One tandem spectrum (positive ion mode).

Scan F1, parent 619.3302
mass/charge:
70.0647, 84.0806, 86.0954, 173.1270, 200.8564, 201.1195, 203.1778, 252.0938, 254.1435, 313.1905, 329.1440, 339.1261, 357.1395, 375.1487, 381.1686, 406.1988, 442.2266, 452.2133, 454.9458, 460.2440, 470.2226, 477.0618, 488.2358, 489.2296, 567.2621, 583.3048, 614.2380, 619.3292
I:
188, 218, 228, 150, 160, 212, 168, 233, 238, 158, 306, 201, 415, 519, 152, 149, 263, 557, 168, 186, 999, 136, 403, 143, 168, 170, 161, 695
Fragments with one fitting formula: 86.0954 C5H12N+, 84.0806 C5H10N+, 70.0647 C4H8N+. Possible markers: 86.0954 (leucine or isoleucine immonium), 84.0806 (lysine or pipecolate immonium), 70.0647 (proline immonium). RT 11.9 min.

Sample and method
Species: Homo sapiens
MS platform: 6545 Q-TOF LC/MS
Study: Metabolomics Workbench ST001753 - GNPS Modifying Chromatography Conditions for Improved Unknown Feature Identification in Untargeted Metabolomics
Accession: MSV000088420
